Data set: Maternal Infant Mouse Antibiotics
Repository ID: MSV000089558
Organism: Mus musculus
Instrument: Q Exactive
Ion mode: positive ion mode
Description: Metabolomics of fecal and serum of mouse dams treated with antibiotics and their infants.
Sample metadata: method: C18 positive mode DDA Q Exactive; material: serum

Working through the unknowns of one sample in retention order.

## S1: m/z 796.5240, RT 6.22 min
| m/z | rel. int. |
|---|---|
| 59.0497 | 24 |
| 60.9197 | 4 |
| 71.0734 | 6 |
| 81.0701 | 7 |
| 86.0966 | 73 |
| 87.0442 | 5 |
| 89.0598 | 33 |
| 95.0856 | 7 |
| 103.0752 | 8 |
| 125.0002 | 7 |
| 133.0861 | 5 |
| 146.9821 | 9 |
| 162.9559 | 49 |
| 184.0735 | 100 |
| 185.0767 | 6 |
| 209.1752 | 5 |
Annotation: Small ions: 103.0752 C5H11O2+, 95.0856 C7H11+, 89.0598 C4H9O2+, 87.0442 C4H7O2+, 86.0966 C5H12N+, 81.0701 C6H9+, 59.0497 C3H7O+. Possible markers: 89.0598 (polyethylene glycol unit).

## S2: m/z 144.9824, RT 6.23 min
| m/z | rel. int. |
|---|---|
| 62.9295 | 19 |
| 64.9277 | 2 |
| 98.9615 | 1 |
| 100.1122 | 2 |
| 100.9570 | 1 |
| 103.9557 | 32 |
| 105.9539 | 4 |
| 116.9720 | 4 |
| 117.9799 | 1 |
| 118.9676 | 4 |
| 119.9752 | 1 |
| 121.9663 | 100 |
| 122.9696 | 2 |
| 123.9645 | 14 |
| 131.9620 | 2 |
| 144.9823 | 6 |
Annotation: Reads as inorganic or metal-containing ion.

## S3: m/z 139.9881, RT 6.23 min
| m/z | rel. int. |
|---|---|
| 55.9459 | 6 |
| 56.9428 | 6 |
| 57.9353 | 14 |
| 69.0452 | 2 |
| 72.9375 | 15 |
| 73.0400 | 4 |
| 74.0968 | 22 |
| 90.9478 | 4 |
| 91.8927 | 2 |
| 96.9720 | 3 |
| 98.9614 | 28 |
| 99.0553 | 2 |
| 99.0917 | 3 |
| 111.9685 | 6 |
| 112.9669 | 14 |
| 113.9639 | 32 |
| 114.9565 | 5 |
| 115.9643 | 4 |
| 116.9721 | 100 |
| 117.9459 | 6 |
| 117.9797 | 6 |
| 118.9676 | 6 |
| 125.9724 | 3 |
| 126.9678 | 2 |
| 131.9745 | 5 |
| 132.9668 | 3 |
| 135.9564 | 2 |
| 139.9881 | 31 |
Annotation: Reads as inorganic or metal-containing ion.

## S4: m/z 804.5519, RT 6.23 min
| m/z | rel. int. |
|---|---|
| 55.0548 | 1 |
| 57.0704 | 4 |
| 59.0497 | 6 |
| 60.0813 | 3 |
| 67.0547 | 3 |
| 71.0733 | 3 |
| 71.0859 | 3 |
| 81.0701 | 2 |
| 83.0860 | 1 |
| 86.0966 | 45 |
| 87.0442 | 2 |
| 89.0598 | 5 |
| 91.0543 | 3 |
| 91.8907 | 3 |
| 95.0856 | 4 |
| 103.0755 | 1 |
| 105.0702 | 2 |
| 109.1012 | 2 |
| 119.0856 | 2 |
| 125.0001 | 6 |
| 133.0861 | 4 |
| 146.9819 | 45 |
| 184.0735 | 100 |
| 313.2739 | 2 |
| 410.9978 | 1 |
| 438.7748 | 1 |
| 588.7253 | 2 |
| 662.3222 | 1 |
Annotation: Best ion formula, uncertain: C44H80NNaO8P+. Class: Glycerophospholipids.
Peak assignments: m/z 59.0497 C3H7O+ | m/z 86.0966 C5H12N+ | m/z 146.9819 C2H5NaO4P+

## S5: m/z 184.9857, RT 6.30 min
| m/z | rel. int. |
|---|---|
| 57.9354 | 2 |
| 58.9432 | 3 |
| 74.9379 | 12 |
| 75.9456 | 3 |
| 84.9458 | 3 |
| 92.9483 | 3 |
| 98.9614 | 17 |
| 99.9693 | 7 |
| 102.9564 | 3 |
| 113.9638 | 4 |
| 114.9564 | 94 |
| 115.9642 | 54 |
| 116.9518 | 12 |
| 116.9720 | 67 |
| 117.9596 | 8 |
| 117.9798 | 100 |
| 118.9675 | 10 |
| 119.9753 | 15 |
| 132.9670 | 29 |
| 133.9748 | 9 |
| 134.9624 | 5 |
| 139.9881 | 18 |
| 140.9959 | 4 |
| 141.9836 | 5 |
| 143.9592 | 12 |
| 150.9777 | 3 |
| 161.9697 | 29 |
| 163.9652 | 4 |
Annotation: Reads as inorganic or metal-containing ion.

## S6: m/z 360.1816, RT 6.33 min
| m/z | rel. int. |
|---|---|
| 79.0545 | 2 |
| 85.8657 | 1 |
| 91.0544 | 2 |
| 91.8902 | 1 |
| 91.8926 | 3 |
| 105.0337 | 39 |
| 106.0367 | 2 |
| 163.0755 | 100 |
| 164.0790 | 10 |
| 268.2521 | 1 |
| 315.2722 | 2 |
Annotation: Tentatively Di(propylene glycol) dibenzoate, CC(COCC(C)OC(=O)c1ccccc1)OC(=O)c1ccccc1 (C20H22O5, [M+NH4]+). Class: Benzene and substituted derivatives.
Possible structures for C20H22O5 [M+NH4]+ (probability): Di(propylene glycol) dibenzoate, CC(COCC(C)OC(=O)c1ccccc1)OC(=O)c1ccccc1 0.63 | 2-(2-benzoyloxypropoxy)propyl benzoate, CC(COC(=O)c1ccccc1)OCC(C)OC(=O)c1ccccc1 0.14 | 2-(1-benzoyloxypropan-2-yloxy)propyl benzoate, CC(COC(=O)c1ccccc1)OC(C)COC(=O)c1ccccc1 0.06 | 3-(3-benzoyloxypropoxy)propyl benzoate, O=C(OCCCOCCCOC(=O)c1ccccc1)c1ccccc1 0.04 | other 0.13
Peak assignments: m/z 105.0337 C7H5O+ | m/z 163.0755 C10H11O2+

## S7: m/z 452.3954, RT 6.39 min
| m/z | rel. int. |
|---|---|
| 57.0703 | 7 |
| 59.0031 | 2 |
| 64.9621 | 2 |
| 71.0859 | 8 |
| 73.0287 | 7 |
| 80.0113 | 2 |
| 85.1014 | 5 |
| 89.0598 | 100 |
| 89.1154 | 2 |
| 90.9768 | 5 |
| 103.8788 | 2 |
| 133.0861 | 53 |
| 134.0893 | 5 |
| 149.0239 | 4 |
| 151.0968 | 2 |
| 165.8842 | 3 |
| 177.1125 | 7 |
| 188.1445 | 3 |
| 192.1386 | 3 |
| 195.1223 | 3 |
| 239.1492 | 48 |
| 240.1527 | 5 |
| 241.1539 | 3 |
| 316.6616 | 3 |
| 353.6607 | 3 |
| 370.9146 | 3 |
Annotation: [M+NH4]+ of C24H50O6; probably CCCCCCCCCCCCCCOCCOCCOCCOCCOCCO or a near isomer. Class: Organooxygen compounds.
Possible structures for C24H50O6 [M+NH4]+ (probability): CCCCCCCCCCCCCCOCCOCCOCCOCCOCCO 0.73 | other 0.27
Peak assignments: m/z 57.0703 C4H9+ | m/z 71.0859 C5H11+ | m/z 73.0287 C3H5O2+ | m/z 85.1014 C6H13+ | m/z 239.1492 C10H23O6+

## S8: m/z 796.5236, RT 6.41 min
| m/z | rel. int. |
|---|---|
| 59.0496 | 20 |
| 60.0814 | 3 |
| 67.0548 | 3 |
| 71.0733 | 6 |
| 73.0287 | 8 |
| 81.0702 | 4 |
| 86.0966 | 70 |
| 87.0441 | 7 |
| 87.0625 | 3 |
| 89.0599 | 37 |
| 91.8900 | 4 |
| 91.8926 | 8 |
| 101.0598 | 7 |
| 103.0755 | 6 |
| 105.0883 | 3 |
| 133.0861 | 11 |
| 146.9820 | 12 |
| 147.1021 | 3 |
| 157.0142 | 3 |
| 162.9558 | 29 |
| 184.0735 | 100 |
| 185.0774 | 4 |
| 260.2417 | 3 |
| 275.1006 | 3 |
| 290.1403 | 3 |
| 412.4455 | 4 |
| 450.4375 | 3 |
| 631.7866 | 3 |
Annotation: Small ions: 133.0861 C6H13O3+, 103.0755 C5H11O2+, 101.0598 C5H9O2+, 89.0599 C4H9O2+, 87.0441 C4H7O2+, 86.0966 C5H12N+, 73.0287 C3H5O2+, 59.0496 C3H7O+. Possible markers: 89.0599 (polyethylene glycol unit).

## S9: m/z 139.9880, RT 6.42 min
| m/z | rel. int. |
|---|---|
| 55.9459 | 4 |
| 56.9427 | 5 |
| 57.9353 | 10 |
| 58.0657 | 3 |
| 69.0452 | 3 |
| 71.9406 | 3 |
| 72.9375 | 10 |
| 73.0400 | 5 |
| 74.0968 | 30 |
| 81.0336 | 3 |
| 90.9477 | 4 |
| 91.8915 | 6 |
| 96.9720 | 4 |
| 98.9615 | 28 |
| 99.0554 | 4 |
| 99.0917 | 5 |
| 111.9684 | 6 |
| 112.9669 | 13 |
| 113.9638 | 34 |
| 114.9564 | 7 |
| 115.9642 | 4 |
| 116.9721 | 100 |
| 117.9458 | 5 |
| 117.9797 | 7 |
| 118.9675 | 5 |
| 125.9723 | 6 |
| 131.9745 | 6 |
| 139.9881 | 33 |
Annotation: Reads as inorganic or metal-containing ion.

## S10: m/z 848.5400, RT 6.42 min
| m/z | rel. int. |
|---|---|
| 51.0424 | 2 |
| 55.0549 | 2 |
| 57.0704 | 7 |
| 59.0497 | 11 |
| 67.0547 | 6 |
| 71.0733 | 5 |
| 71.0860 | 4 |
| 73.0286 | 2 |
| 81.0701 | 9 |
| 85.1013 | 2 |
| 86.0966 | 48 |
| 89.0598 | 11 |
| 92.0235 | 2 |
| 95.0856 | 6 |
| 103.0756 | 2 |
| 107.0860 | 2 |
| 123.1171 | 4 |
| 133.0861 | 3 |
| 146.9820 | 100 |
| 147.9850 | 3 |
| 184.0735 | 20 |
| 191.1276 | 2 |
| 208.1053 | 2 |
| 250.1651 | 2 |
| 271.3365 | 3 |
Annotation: Small ions: 95.0856 C7H11+, 89.0598 C4H9O2+, 86.0966 C5H12N+, 81.0701 C6H9+, 67.0547 C5H7+, 59.0497 C3H7O+, 57.0704 C4H9+.

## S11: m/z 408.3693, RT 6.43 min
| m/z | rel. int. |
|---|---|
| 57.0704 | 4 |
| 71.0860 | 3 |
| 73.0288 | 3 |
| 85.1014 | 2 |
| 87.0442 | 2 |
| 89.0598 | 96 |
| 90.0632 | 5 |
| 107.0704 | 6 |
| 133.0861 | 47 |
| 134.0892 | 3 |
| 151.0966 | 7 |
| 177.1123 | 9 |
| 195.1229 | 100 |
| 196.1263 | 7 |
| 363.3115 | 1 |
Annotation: Tentatively 2-[2-[2-(2-tetradecoxyethoxy)ethoxy]ethoxy]ethanol, CCCCCCCCCCCCCCOCCOCCOCCOCCO or a related isomer (C22H46O5, [M+NH4]+).
Possible structures for C22H46O5 [M+NH4]+ (probability): 2-[2-[2-(2-tetradecoxyethoxy)ethoxy]ethoxy]ethanol, CCCCCCCCCCCCCCOCCOCCOCCOCCO 0.64 | other 0.36
Peak assignments: m/z 107.0704 C4H11O3+ | m/z 151.0966 C6H15O4+ | m/z 195.1229 C8H19O5+

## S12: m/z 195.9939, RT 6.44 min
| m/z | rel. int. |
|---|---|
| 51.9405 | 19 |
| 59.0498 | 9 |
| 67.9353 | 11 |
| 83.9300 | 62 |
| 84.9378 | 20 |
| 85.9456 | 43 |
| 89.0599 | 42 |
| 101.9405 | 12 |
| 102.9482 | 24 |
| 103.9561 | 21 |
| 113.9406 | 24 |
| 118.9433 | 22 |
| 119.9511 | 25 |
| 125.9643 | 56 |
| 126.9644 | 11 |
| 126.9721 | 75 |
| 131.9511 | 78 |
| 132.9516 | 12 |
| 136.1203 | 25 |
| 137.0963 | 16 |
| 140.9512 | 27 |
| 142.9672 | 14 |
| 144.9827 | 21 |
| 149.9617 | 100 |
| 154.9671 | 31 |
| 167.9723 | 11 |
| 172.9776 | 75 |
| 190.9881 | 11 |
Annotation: Reads as inorganic or metal-containing ion.

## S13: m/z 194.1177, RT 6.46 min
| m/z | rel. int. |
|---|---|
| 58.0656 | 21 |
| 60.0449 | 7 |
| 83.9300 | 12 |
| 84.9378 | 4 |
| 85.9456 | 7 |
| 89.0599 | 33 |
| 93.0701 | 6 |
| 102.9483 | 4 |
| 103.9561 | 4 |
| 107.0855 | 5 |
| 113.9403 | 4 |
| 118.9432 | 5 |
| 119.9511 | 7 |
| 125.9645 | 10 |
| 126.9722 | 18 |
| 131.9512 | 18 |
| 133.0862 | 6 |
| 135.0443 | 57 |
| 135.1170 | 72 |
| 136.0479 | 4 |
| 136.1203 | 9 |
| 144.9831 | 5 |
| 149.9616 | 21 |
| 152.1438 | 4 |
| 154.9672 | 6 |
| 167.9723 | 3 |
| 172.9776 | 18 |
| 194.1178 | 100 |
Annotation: Best ion formula, uncertain: C11H16NO2+.
Possible structures (probability): (3-carboxyphenyl)methyl-trimethylazanium, C[N+](C)(C)Cc1cccc(C(=O)O)c1 as [M]+ 0.30 | (4-carboxyphenyl)methyl-trimethylazanium, C[N+](C)(C)Cc1ccc(C(=O)O)cc1 as [M]+ 0.17 | 1,3-Benzodioxolylbutanamine, CCC(N)Cc1ccc2c(c1)OCO2 as [M+H]+ 0.07 | other 0.46
Peak assignments: m/z 58.0656 C3H8N+ | m/z 60.0449 C2H6NO+ | m/z 93.0701 C7H9+ | m/z 107.0855 C8H11+ (C3H5NO2 lost) | m/z 135.0443 C8H7O2+ (C3H9N lost) | m/z 135.1170 C10H15+ (CHNO2 lost) | m/z 194.1178 precursor

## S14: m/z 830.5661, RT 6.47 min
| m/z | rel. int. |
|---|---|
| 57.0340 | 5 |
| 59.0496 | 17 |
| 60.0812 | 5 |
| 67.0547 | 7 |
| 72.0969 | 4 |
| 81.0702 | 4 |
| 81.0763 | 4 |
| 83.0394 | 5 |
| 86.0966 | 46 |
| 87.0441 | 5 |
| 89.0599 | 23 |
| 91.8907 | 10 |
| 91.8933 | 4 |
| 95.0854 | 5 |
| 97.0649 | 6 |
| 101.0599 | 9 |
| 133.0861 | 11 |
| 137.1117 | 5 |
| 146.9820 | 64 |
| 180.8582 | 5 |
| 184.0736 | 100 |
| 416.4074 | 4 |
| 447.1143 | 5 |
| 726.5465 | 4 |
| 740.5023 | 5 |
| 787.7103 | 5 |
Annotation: Best ion formula, uncertain: C46H82NNaO8P+. A better scan would help confirm this.
Peak assignments: m/z 57.0340 C3H5O+ | m/z 59.0496 C3H7O+ | m/z 60.0812 C3H10N+ | m/z 67.0547 C5H7+ | m/z 81.0702 C6H9+ | m/z 86.0966 C5H12N+ | m/z 87.0441 C4H7O2+ | m/z 95.0854 C7H11+ | m/z 97.0649 C6H9O+ | m/z 101.0599 C5H9O2+ | m/z 146.9820 C2H5NaO4P+

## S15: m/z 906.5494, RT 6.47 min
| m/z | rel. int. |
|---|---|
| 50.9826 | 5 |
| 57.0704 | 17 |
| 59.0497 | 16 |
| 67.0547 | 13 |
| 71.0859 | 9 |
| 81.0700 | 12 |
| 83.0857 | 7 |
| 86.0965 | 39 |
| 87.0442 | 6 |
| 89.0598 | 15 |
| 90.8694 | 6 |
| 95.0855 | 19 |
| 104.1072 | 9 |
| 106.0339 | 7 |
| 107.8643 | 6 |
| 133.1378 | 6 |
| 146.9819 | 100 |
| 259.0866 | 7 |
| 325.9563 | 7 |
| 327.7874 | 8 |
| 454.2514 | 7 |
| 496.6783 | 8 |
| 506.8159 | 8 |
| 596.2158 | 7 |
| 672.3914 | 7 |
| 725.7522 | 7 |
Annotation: Small ions: 104.1072 C5H14NO+, 95.0855 C7H11+, 89.0598 C4H9O2+, 87.0442 C4H7O2+, 86.0965 C5H12N+, 83.0857 C6H11+, 81.0700 C6H9+, 71.0859 C5H11+, 67.0547 C5H7+, 59.0497 C3H7O+, 57.0704 C4H9+. Possible markers: 86.0965 (leucine or isoleucine immonium).

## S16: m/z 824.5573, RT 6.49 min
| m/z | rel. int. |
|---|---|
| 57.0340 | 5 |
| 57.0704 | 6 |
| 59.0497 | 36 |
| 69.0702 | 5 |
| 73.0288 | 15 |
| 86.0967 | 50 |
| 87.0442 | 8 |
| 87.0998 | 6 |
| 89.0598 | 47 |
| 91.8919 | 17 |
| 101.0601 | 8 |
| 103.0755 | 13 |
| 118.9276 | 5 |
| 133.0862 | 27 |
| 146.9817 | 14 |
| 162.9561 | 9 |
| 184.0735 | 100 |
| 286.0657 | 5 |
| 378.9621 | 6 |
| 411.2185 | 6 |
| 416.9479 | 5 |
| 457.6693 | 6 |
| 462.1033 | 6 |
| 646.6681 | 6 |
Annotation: Probably PC 36:2, C44H84NO8P, as [M+K]+. Another ion of the same compound would help confirm this.
Peak assignments: m/z 57.0340 C3H5O+ | m/z 57.0704 C4H9+ | m/z 59.0497 C3H7O+ | m/z 69.0702 C5H9+ | m/z 73.0288 C3H5O2+ | m/z 86.0967 C5H12N+ | m/z 87.0442 C4H7O2+ | m/z 101.0601 C5H9O2+ | m/z 103.0755 C5H11O2+ | m/z 162.9561 C2H5KO4P+

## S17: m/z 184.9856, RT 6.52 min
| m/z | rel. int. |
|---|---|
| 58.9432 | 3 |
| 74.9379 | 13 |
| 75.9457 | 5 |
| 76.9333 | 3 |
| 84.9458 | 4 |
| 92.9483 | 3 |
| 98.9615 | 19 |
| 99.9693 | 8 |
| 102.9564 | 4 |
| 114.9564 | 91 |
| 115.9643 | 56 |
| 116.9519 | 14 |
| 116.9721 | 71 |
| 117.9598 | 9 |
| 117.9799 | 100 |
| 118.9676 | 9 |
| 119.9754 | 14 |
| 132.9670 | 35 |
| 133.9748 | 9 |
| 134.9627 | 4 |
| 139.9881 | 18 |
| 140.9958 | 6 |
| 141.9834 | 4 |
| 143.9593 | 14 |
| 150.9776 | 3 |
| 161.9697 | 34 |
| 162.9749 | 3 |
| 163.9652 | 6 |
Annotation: Reads as inorganic or metal-containing ion.

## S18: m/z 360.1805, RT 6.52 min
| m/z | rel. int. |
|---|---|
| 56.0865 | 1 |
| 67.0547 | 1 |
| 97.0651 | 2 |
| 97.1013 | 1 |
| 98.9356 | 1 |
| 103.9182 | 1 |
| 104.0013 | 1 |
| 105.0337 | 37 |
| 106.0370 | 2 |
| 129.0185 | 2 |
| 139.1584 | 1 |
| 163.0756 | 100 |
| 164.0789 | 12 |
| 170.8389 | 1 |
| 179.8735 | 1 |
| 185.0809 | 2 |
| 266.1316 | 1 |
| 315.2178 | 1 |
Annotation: Tentatively Di(propylene glycol) dibenzoate, CC(COCC(C)OC(=O)c1ccccc1)OC(=O)c1ccccc1 (C20H22O5, [M+NH4]+).
Possible structures for C20H22O5 [M+NH4]+ (probability): Di(propylene glycol) dibenzoate, CC(COCC(C)OC(=O)c1ccccc1)OC(=O)c1ccccc1 0.63 | 2-(2-benzoyloxypropoxy)propyl benzoate, CC(COC(=O)c1ccccc1)OCC(C)OC(=O)c1ccccc1 0.14 | 2-(1-benzoyloxypropan-2-yloxy)propyl benzoate, CC(COC(=O)c1ccccc1)OC(C)COC(=O)c1ccccc1 0.06 | 3-(3-benzoyloxypropoxy)propyl benzoate, O=C(OCCCOCCCOC(=O)c1ccccc1)c1ccccc1 0.04 | other 0.13
Peak assignments: m/z 105.0337 C7H5O+ | m/z 163.0756 C10H11O2+

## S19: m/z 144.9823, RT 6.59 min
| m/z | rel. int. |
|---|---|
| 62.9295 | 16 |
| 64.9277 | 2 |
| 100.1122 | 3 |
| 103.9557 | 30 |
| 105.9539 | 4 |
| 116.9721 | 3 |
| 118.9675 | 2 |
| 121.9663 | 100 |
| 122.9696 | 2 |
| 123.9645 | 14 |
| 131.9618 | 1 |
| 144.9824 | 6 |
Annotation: Reads as inorganic or metal-containing ion.
